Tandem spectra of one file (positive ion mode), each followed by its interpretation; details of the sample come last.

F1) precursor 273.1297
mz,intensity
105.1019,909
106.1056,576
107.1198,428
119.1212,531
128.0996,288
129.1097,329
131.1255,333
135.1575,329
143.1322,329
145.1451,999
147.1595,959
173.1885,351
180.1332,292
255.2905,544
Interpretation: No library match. Formula: undetermined. Small ions: 147.1595 C6H19N4+, 145.1451 C6H17N4+, 105.1019 C4H13N2O+. RT 319 s.

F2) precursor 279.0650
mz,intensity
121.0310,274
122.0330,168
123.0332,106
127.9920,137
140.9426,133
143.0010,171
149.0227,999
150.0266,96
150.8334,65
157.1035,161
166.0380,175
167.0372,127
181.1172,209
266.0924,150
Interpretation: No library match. Formula: undetermined. RT 379 s.

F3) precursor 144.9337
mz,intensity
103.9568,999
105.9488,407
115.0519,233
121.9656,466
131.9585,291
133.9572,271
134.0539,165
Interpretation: Likely inorganic or metal-containing ion. RT 488 s.

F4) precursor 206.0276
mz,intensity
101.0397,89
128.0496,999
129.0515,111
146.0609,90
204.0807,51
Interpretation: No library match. Ranked ion formulas (unconfirmed): C10H8NO2S+, score 0.26. RT 282 s.

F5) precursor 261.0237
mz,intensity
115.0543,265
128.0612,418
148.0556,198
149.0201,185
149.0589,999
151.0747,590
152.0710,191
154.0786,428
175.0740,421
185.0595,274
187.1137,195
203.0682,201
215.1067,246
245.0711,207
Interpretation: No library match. Formula: undetermined. RT 270 s.

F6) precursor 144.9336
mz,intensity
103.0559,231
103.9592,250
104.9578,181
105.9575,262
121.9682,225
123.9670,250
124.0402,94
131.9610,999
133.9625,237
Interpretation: Likely inorganic or metal-containing ion. RT 505 s.

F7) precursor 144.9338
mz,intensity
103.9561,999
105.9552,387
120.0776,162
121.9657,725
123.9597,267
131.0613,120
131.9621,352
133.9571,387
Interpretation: Likely inorganic or metal-containing ion. RT 508 s.

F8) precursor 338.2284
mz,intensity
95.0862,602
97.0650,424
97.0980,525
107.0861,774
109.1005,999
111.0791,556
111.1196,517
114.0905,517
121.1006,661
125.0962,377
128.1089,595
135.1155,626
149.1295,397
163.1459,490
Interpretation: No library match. Ranked ion formulas (unconfirmed): C14H32N3O6+, score 0.11. RT 498 s.

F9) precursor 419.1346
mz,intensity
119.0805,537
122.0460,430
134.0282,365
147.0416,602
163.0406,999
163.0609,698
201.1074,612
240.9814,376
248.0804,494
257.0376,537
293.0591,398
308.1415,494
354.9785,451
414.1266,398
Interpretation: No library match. Ranked ion formulas (unconfirmed): C19H23ClF3N2O3+, score 0.72. Top candidate: [M+H]+ of C19H22ClF3N2O3. If C19H23ClF3N2O3+: fragment formulas: 293.0591 C13H13ClF3O2+, 240.9814 C9H3ClFN2O3+, 163.0406 C9H7O3+, 147.0416 C7H6F3+, 119.0805 C4H11N2O2+. RT 381 s.

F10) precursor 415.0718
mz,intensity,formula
103.0595,66,C5H11S+
105.0709,87,C8H9+
107.0845,73,C8H11+
112.9945,99,
117.0737,63,C6H13S+
119.0850,133,C9H11+
128.0076,73,
133.0647,999,C9H9O+
134.0686,112,
135.0834,89,
161.1302,65,
163.1068,76,
300.8798,66,
312.8870,60,
Interpretation: Ion formula probably C23H21Cl2OS+. This scan alone may not settle the call. RT 346 s.
Ranked candidates for C23H20Cl2OS [M+H]+: Cc1ccc(C(=O)CC(Sc2ccc(Cl)cc2)c2ccc(Cl)cc2)cc1C, p=0.34; something else, p=0.66

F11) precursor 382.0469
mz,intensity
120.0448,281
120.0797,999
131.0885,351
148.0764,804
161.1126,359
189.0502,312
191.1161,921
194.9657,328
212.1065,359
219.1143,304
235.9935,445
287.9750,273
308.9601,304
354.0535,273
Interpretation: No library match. Formula: undetermined. Precursor loses CO to 354.0535, C6H10O4 to 235.9935. RT 278 s.

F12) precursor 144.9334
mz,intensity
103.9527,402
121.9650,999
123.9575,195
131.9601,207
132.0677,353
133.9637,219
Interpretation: Likely inorganic or metal-containing ion. RT 487 s.

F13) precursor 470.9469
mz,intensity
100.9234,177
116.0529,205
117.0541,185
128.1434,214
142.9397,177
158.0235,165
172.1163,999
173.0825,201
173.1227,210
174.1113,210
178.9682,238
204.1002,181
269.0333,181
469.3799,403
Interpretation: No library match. Formula: undetermined. Small ions: 128.1434 C8H18N+, 117.0541 C5H9O3+. RT 501 s.

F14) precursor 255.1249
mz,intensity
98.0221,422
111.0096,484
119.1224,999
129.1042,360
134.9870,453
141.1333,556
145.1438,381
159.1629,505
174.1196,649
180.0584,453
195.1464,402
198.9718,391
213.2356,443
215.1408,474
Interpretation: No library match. Formula: undetermined. Small ions: 129.1042 C6H13N2O+. RT 320 s.

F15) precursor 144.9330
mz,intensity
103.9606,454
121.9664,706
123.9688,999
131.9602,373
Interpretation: Likely inorganic or metal-containing ion. RT 470 s.

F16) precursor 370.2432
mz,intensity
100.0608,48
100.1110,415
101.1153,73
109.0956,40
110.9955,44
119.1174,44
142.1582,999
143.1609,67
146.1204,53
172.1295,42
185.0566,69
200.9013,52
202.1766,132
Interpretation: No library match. Formula: undetermined. Small ions: 142.1582 C9H20N+, 100.1110 C6H14N+. RT 366 s.

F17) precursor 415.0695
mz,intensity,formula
105.0695,329,C8H9+
133.0653,999,C9H9O+
133.1014,140,C10H13+
134.0724,235,
151.0730,151,
166.9985,178,
177.0210,189,
206.0744,132,
227.8764,140,
299.1010,129,
317.1188,216,
328.0894,159,
356.1273,114,
399.2012,159,
Interpretation: [M+H]+ of C23H20Cl2OS; best candidate, uncertain: Cc1ccc(C(=O)CC(Sc2ccc(Cl)cc2)c2ccc(Cl)cc2)cc1C. This scan alone may not settle the call. RT 347 s.
Ranked candidates for C23H20Cl2OS [M+H]+: Cc1ccc(C(=O)CC(Sc2ccc(Cl)cc2)c2ccc(Cl)cc2)cc1C, p=0.50; something else, p=0.50

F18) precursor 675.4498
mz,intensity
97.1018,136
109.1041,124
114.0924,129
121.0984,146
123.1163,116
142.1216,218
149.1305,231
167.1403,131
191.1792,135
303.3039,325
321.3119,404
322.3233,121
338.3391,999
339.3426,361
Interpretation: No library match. Formula: undetermined. Small ions: 97.1018 C7H13+. RT 498 s.

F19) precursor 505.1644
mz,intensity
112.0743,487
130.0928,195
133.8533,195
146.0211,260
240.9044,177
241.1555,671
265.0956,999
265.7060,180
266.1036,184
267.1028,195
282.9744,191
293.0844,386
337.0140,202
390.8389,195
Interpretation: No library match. Formula: undetermined. RT 274 s.

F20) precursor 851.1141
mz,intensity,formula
185.0109,409,C8H9OS2+
228.9623,438,
292.9748,390,
301.1802,361,
343.1287,619,
425.2744,400,
434.8333,466,
436.1873,371,
436.3495,361,
437.1942,761,
437.2937,380,
438.2005,999,
440.1953,380,
644.0859,400,
Interpretation: Ion formula probably C46H40Cl4NaO2S2+. This ion alone may not settle the call. RT 335 s.

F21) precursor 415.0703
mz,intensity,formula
94.9728,86,C2H4ClS+
105.0734,127,C5H13S+
107.0836,240,
113.0620,132,
117.0692,113,C9H9+
119.0862,253,C9H11+
133.0646,999,C9H9O+
134.0665,162,
151.0671,116,
157.0831,148,
196.0868,100,
197.9754,110,
335.8636,113,
388.2732,118,
Interpretation: [M+H]+ of C23H20Cl2OS; best candidate, uncertain: Cc1ccc(C(=O)CC(Sc2ccc(Cl)cc2)c2ccc(Cl)cc2)cc1C. This scan alone may not settle the call. RT 344 s.
Ranked candidates for C23H20Cl2OS [M+H]+: Cc1ccc(C(=O)CC(Sc2ccc(Cl)cc2)c2ccc(Cl)cc2)cc1C, p=0.50; something else, p=0.50

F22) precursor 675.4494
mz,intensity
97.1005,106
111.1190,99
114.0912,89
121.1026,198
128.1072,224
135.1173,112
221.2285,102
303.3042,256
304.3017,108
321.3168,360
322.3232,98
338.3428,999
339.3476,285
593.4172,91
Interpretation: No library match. Formula: undetermined. Small ions: 121.1026 C9H13+, 111.1190 C8H15+, 97.1005 C7H13+. RT 499 s.

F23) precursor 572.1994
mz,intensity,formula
174.1249,354,
175.1116,462,C12H15O+
202.1218,535,C13H16NO+
203.1321,297,
220.1349,316,C13H18NO2+
248.1276,756,C14H18NO3+
266.1379,405,C14H20NO4+
288.1187,411,
331.2422,275,
348.1402,294,
400.2405,474,
460.2661,999,
461.2764,408,
512.3722,560,
Interpretation: Ion formula probably C25H34NO14+. This scan alone may not settle the call. RT 491 s.

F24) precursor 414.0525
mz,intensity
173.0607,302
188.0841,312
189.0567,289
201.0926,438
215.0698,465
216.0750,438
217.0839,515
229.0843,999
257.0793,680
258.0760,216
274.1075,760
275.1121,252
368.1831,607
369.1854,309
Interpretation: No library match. Formula: undetermined. RT 283 s.

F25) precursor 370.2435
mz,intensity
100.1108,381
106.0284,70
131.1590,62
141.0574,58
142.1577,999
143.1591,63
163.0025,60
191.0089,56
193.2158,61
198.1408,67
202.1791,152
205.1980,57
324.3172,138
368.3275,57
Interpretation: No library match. Ranked ion formulas (unconfirmed): C16H36NO8+, score 0.20. Small ions: 142.1577 C9H20N+, 100.1108 C6H14N+. RT 367 s.

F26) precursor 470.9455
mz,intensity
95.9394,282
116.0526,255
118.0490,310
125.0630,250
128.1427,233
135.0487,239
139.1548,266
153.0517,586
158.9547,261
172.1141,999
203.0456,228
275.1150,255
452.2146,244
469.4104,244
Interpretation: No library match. Formula: undetermined. Small ions: 128.1427 C8H18N+, 118.0490 C4H8NO3+. RT 482 s.

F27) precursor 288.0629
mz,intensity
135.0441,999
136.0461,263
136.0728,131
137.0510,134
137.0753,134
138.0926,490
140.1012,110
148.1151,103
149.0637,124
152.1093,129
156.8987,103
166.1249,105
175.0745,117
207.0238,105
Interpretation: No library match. Formula: undetermined. Small ions: 152.1093 C9H14NO+. RT 309 s.

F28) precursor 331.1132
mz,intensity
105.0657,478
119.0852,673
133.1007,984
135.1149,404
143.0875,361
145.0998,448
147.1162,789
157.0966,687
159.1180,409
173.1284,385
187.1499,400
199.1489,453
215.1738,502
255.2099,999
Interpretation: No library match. Formula: undetermined. RT 317 s.

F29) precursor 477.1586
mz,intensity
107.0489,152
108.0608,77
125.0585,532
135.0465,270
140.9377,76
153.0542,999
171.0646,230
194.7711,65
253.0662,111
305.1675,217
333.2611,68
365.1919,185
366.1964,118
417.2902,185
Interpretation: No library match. Formula: undetermined. Precursor loses C12H20O10 to 153.0542. RT 481 s.

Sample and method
Instrument: maXis
This injection: run type: standard; method: Bruker maXis qTOF, positive ESI, C18 reversed phase LC-MS/MS; material: natural product library compound MLS001140379
Project: NIH Natural Products Library
Repository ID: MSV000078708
